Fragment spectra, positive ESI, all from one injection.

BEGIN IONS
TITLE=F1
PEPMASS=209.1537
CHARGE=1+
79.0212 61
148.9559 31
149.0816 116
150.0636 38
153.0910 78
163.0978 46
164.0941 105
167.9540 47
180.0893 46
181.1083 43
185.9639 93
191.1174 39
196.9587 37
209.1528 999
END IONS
Precursor loses C4H8 to 153.0910. No formula scored well. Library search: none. It comes off at 0.8 min.

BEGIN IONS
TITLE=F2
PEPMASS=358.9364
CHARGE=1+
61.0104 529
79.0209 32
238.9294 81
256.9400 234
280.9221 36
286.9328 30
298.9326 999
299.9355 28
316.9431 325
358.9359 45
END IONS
Likely inorganic or metal-containing ion. It comes off at 0.8 min.

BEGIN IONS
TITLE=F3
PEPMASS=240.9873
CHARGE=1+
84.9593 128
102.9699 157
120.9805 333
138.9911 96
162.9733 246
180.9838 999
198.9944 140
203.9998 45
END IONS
Ion formula probably C7H7FN2NaOS2+. It comes off at 0.8 min.
Fragment ions: m/z 180.9838 C5H3FN2NaOS+ loss of C2H4S

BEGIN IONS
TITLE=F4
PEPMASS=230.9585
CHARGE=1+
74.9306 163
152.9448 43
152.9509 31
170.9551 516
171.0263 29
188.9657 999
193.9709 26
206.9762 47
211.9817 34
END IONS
Likely inorganic or metal-containing ion. It comes off at 0.9 min.

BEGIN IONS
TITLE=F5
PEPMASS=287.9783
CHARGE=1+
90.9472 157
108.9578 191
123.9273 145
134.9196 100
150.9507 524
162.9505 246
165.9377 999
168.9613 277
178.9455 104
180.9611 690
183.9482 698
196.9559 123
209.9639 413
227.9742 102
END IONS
Likely inorganic or metal-containing ion. It comes off at 0.9 min.

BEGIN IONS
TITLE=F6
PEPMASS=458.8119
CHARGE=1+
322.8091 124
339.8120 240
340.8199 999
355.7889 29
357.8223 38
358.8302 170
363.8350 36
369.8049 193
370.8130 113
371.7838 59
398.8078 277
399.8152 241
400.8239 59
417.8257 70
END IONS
Likely inorganic or metal-containing ion. It comes off at 0.9 min.

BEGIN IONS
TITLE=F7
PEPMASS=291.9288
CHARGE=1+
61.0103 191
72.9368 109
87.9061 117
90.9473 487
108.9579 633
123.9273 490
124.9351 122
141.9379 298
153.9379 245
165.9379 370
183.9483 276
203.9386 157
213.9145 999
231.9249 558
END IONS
Likely inorganic or metal-containing ion. It comes off at 0.9 min.

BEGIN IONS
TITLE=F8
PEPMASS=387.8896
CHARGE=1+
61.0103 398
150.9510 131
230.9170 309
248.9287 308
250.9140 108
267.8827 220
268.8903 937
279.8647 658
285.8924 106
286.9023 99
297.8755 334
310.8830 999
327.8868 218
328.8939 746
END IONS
Likely inorganic or metal-containing ion. It comes off at 1.1 min.

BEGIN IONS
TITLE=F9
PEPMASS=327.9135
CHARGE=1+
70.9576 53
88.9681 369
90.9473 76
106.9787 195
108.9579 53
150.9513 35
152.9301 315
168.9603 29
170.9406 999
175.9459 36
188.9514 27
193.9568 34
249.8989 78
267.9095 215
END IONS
Likely inorganic or metal-containing ion. It comes off at 1.1 min.

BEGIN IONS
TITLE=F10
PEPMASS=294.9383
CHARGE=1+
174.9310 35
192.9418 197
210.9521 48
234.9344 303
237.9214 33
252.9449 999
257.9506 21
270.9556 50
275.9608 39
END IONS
Likely inorganic or metal-containing ion. It comes off at 1.1 min.

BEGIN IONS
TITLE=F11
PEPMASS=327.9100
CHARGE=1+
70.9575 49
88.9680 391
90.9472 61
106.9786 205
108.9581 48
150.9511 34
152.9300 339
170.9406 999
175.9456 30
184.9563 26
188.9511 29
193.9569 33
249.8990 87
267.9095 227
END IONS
Likely inorganic or metal-containing ion. It comes off at 1.2 min.

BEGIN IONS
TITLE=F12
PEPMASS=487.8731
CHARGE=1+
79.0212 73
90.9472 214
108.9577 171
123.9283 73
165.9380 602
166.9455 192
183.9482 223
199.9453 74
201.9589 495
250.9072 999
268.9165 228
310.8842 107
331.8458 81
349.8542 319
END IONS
Likely inorganic or metal-containing ion. It comes off at 1.2 min.

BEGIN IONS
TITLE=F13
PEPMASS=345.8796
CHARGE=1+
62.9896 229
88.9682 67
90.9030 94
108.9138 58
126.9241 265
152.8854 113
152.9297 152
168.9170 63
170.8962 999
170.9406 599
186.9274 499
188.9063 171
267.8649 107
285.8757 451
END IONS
Likely inorganic or metal-containing ion. It comes off at 1.2 min.

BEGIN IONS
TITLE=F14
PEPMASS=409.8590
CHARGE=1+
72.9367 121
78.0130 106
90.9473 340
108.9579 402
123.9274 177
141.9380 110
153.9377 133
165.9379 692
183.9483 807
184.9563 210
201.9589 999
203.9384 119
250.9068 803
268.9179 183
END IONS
Likely inorganic or metal-containing ion. It comes off at 1.3 min.

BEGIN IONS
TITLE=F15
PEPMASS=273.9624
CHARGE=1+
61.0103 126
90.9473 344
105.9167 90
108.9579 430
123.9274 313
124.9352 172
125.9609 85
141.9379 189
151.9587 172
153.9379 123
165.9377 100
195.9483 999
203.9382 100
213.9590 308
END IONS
Likely inorganic or metal-containing ion. It comes off at 1.4 min.

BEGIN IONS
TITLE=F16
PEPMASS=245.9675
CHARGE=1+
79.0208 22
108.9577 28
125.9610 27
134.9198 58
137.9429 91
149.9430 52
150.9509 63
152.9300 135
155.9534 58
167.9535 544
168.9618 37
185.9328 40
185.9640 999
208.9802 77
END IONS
Likely inorganic or metal-containing ion. It comes off at 1.4 min.

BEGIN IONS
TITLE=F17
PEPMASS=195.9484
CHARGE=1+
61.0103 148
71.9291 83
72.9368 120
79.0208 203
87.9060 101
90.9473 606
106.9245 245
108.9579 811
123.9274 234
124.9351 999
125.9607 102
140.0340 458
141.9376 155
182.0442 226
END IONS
Likely inorganic or metal-containing ion. It comes off at 1.4 min.

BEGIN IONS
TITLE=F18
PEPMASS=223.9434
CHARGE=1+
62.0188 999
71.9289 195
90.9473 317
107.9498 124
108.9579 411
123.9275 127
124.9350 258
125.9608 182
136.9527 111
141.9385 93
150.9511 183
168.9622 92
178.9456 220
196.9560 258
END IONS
Likely inorganic or metal-containing ion. It comes off at 1.5 min.

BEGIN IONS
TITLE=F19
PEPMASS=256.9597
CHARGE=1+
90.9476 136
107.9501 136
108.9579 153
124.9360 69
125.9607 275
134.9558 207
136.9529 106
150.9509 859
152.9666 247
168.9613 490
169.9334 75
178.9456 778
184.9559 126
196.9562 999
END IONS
Likely inorganic or metal-containing ion. It comes off at 1.5 min.

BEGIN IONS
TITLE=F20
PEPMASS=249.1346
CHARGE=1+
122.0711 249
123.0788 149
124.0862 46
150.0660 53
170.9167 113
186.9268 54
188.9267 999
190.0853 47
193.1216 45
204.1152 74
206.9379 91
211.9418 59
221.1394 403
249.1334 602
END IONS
Precursor loses CO to 221.1394. No formula scored well. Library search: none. It comes off at 1.6 min.

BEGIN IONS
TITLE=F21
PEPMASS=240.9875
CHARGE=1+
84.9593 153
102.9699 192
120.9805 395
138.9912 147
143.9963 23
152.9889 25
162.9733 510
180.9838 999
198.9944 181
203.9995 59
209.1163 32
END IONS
Ion formula probably C7H7FN2NaOS2+. It comes off at 1.8 min.
Fragment ions: m/z 180.9838 C5H3FN2NaOS+ loss of C2H4S

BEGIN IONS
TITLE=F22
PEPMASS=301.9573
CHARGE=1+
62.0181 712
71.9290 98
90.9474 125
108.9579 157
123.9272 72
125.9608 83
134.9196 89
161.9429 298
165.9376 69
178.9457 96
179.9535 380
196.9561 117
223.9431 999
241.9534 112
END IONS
Likely inorganic or metal-containing ion. It comes off at 1.8 min.

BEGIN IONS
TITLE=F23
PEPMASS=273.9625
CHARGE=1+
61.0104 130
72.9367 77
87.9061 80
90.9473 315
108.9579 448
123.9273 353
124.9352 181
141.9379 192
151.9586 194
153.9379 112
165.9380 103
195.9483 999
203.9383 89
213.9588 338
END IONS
Likely inorganic or metal-containing ion. It comes off at 1.8 min.

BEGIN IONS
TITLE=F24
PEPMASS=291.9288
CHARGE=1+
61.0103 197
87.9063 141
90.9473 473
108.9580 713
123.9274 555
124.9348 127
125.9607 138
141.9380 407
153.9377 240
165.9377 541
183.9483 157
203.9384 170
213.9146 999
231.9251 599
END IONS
Likely inorganic or metal-containing ion. It comes off at 2.0 min.

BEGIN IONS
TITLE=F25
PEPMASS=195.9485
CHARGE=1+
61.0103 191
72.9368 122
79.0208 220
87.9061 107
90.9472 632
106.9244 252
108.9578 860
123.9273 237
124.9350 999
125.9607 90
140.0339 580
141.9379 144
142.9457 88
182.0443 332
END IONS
Likely inorganic or metal-containing ion. It comes off at 2.1 min.

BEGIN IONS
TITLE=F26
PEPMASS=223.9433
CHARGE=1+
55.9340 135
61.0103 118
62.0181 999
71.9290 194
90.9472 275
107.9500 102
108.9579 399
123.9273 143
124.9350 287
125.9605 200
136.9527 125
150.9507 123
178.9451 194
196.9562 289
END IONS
Likely inorganic or metal-containing ion. It comes off at 2.2 min.

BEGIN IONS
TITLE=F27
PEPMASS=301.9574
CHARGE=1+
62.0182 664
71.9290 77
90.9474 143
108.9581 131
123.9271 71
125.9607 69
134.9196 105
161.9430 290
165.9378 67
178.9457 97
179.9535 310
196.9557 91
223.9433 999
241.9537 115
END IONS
Likely inorganic or metal-containing ion. It comes off at 2.3 min.

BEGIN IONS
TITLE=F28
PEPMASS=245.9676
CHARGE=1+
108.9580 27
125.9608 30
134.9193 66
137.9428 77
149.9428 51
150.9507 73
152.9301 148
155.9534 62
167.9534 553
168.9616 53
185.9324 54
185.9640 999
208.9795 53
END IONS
Likely inorganic or metal-containing ion. It comes off at 2.3 min.

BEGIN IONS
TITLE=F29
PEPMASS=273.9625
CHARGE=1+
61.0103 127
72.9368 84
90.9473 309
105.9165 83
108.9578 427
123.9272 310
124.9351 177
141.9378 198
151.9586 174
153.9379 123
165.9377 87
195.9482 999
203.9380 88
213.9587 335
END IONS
Likely inorganic or metal-containing ion. It comes off at 2.3 min.

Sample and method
Mass spectrometer: LTQ Orbitrap Elite
Study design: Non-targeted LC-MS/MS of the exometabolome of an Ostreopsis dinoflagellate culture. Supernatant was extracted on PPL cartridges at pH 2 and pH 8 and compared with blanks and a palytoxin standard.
Run type: standard
Material: palytoxin standard
Data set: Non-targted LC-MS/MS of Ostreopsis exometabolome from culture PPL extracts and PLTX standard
